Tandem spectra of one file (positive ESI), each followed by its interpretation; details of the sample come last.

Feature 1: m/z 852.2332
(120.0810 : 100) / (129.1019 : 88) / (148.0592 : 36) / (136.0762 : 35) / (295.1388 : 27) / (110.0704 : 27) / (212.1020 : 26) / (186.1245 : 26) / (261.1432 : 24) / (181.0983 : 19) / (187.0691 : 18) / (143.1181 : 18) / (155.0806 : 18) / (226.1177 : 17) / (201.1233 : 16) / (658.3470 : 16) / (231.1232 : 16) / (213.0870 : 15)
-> Low-mass fragments fit 120.0810 C8H10N+. Commonly read as 120.0810 (phenylalanine immonium), though other structures fit. Retention 6.0 min.

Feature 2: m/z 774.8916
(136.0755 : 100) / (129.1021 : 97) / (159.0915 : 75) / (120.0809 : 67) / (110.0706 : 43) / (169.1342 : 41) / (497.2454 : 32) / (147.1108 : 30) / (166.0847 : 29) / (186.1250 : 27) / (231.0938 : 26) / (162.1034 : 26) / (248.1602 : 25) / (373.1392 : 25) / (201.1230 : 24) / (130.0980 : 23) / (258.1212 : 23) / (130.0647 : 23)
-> Low-mass fragments fit 120.0809 C8H10N+. Commonly read as 120.0809 (phenylalanine immonium), though other structures fit. Retention 5.5 min.

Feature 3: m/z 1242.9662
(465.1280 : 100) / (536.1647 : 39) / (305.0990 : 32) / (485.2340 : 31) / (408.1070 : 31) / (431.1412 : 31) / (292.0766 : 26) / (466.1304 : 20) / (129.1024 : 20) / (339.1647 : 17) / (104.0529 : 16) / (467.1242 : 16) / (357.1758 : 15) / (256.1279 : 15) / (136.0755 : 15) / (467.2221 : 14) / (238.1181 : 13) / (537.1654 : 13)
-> No annotation. Retention 5.4 min.

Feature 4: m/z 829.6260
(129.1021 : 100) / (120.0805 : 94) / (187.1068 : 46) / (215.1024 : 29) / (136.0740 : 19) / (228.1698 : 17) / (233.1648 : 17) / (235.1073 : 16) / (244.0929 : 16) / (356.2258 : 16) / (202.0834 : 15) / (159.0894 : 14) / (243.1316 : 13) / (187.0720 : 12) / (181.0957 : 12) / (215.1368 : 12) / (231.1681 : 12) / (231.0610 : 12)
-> Low-mass fragments fit 120.0805 C8H10N+. Commonly read as 120.0805 (phenylalanine immonium), though other structures fit. Retention 6.5 min.

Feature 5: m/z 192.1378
(119.0491 : 100) "C8H7O+ (loss of C4H11N)" / (91.0540 : 55) "C7H7+" / (120.0506 : 25) / (192.1384 : 18) "precursor" / (118.0642 : 9) "C8H8N+ (loss of C4H10O)" / (92.0561 : 9) / (107.0484 : 8) "C7H7O+ (loss of C5H11N)" / (135.0423 : 8) / (136.9335 : 6) / (116.0551 : 6) / (83.1053 : 5) / (147.0409 : 5) / (167.1948 : 5) / (133.9287 : 5) / (149.9670 : 4) / (146.9710 : 4) / (150.9337 : 4) / (134.0391 : 4)
-> The ion is C12H18NO+. Likely class: Benzene and substituted derivatives. A better scan would help confirm this. Retention 5.9 min.

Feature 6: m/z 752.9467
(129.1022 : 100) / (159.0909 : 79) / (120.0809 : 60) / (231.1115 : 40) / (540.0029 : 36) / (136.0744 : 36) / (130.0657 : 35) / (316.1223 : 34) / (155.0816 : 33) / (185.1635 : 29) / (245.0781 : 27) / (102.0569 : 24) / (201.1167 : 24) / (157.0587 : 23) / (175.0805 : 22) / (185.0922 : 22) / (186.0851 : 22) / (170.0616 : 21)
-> Low-mass fragments fit 130.0657 C9H8N+, 120.0809 C8H10N+. Commonly read as 130.0657 (indole methylene), 120.0809 (phenylalanine immonium), though other structures fit. Retention 6.1 min.

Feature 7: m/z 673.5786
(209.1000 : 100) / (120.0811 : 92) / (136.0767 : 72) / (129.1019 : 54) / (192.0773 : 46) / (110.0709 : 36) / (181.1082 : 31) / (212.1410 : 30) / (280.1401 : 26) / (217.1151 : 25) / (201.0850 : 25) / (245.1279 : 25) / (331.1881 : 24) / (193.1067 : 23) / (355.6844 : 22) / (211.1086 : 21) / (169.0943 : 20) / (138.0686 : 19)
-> Low-mass fragments fit 136.0767 C8H10NO+, 120.0811 C8H10N+. Commonly read as 136.0767 (tyrosine immonium), 120.0811 (phenylalanine immonium), though other structures fit. Retention 5.6 min.

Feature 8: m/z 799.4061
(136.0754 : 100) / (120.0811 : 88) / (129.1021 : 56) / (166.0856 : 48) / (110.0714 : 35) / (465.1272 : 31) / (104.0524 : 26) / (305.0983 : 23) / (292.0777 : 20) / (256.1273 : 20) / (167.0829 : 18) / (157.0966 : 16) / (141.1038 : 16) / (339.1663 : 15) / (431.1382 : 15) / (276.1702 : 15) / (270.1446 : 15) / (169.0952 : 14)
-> Low-mass fragments fit 120.0811 C8H10N+. Commonly read as 120.0811 (phenylalanine immonium), though other structures fit. Retention 5.4 min.

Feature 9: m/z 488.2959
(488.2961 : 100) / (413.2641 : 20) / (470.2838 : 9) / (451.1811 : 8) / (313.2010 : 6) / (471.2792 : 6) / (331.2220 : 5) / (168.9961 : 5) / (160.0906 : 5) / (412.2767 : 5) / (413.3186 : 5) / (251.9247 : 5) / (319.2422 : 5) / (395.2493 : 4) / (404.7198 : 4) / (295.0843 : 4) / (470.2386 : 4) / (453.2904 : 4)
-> Best ion formula, uncertain: C26H43NNaO6+. Retention 6.2 min.

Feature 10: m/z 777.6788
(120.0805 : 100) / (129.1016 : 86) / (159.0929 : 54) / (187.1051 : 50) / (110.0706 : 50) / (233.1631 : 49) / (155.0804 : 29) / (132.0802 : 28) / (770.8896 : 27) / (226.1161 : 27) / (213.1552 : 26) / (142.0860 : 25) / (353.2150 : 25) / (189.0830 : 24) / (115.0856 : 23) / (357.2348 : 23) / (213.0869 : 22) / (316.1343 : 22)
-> Low-mass fragments fit 120.0805 C8H10N+, 115.0856 C5H11N2O+. Commonly read as 120.0805 (phenylalanine immonium), though other structures fit. Retention 6.4 min.

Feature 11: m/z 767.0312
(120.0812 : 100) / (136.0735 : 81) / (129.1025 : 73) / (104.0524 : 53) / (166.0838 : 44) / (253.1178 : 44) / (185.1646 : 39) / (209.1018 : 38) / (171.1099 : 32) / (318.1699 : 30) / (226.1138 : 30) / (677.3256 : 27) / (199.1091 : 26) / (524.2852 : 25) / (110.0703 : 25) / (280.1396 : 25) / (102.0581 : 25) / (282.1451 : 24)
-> Low-mass fragments fit 120.0812 C8H10N+. Commonly read as 120.0812 (phenylalanine immonium), though other structures fit. Retention 5.8 min.

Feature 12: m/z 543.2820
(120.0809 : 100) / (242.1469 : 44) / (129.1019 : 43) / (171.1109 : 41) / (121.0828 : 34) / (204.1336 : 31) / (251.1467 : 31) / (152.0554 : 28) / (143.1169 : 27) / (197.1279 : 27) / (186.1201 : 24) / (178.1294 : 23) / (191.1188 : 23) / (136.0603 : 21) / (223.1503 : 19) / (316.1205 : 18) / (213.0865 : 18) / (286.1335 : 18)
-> Low-mass fragments fit 120.0809 C8H10N+. Commonly read as 120.0809 (phenylalanine immonium), though other structures fit. Retention 4.6 min.

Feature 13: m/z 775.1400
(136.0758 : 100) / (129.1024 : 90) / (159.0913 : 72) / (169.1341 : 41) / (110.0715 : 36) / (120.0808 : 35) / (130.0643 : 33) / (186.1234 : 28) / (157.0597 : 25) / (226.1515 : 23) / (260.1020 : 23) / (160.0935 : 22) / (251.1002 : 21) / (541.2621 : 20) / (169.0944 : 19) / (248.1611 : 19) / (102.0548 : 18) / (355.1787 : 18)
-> Low-mass fragments fit 120.0808 C8H10N+, 102.0548 C4H8NO2+. Commonly read as 120.0808 (phenylalanine immonium), though other structures fit. Retention 5.5 min.

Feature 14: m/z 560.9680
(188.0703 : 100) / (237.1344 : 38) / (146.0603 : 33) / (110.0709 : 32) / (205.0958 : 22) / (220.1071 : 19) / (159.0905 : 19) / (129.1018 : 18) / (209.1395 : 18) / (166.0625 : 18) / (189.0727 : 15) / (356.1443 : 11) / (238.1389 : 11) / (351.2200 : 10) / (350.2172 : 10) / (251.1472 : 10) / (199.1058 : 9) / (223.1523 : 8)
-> No confident match or formula. Retention 4.6 min.

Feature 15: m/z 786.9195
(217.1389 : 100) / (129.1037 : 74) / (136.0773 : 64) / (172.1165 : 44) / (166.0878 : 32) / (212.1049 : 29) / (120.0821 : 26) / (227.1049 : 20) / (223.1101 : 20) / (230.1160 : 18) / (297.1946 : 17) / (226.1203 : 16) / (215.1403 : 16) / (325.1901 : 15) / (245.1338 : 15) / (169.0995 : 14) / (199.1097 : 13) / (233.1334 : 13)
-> No annotation. Retention 5.3 min.

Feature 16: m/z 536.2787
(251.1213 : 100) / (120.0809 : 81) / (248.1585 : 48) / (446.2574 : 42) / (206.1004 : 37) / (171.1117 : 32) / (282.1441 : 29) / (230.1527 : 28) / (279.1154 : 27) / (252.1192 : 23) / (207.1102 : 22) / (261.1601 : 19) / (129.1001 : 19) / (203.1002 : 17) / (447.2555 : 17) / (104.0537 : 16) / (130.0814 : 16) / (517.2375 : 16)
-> Low-mass fragments fit 120.0809 C8H10N+. Commonly read as 120.0809 (phenylalanine immonium), though other structures fit. Retention 4.7 min.

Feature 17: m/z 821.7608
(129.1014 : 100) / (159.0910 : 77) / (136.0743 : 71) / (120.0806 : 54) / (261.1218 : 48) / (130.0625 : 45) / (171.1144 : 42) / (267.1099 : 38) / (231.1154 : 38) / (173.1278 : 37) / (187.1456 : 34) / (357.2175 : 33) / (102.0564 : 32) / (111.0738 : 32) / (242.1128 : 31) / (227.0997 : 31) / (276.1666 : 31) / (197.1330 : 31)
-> Low-mass fragments fit 120.0806 C8H10N+, 102.0564 C4H8NO2+. Commonly read as 120.0806 (phenylalanine immonium), though other structures fit. Retention 6.5 min.

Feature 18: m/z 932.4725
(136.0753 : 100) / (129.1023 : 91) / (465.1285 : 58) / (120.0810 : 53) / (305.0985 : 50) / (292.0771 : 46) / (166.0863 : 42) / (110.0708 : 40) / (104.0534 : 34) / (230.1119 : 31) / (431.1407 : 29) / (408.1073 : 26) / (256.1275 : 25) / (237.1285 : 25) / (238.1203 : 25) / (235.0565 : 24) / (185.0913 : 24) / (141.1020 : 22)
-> Low-mass fragments fit 120.0810 C8H10N+. Commonly read as 120.0810 (phenylalanine immonium), though other structures fit. Retention 5.4 min.

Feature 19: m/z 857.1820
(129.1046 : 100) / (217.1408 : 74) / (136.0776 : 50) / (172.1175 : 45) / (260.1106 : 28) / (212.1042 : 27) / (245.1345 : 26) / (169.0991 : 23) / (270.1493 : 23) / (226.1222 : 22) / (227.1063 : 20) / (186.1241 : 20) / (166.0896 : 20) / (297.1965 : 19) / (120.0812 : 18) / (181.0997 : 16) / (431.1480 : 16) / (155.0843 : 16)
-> Low-mass fragments fit 120.0812 C8H10N+. Commonly read as 120.0812 (phenylalanine immonium), though other structures fit. Retention 5.3 min.

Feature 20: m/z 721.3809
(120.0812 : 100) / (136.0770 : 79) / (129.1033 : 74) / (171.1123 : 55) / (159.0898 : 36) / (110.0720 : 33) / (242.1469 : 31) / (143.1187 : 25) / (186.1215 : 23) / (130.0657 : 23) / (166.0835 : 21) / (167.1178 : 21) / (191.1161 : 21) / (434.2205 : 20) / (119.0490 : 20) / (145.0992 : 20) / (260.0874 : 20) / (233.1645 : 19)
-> Low-mass fragments fit 136.0770 C8H10NO+, 130.0657 C9H8N+, 129.1033 C6H13N2O+, 120.0812 C8H10N+. Commonly read as 136.0770 (tyrosine immonium), 130.0657 (indole methylene), 120.0812 (phenylalanine immonium), though other structures fit. Retention 5.5 min.

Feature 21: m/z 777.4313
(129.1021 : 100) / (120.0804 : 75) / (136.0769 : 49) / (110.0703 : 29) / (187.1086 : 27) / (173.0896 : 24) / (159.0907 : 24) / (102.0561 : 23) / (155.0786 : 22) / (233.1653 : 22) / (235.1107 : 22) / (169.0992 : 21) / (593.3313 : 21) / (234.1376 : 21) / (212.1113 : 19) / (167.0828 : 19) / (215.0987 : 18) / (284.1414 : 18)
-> Low-mass fragments fit 136.0769 C8H10NO+, 102.0561 C4H8NO2+. Commonly read as 136.0769 (tyrosine immonium), though other structures fit. Retention 6.4 min.

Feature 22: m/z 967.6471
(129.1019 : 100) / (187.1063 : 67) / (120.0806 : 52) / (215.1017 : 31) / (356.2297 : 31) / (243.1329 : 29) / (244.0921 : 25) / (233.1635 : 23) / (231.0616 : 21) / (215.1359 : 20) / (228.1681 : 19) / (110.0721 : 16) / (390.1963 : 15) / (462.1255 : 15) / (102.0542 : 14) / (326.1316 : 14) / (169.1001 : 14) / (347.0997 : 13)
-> Low-mass fragments fit 120.0806 C8H10N+, 102.0542 C4H8NO2+. Commonly read as 120.0806 (phenylalanine immonium), though other structures fit. Retention 6.5 min.

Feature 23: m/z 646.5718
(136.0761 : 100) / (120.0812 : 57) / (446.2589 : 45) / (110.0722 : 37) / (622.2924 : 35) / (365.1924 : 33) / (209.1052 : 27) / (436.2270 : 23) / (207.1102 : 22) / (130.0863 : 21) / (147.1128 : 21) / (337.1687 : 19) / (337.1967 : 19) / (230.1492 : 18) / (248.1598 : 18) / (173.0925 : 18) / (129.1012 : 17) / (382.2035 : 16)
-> Low-mass fragments fit 120.0812 C8H10N+. Commonly read as 120.0812 (phenylalanine immonium), though other structures fit. Retention 5.5 min.

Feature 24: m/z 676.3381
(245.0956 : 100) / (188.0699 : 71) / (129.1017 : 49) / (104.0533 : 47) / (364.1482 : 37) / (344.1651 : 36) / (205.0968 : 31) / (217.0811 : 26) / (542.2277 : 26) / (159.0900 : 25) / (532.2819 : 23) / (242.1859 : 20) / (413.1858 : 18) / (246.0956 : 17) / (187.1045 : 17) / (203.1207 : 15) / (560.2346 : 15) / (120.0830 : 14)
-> No annotation. Retention 6.4 min.

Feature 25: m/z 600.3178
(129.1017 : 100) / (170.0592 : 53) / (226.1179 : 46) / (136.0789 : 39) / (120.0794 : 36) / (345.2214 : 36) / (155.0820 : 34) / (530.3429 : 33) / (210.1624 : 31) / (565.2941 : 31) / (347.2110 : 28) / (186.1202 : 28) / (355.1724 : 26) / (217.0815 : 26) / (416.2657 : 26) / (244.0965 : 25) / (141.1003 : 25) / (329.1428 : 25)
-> Unassigned. Retention 4.6 min.

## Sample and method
Species: Homo sapiens
Acquired on: maXis
Preparation in this study: 2013 protocol into aqueous and organic fractions; UPLC-QTOF MS on a maXis instrument.
Method: aqueous extract, maXis
Material: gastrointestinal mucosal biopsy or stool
Study: Human dataset
Keywords: Human, Gastrointestinal tract
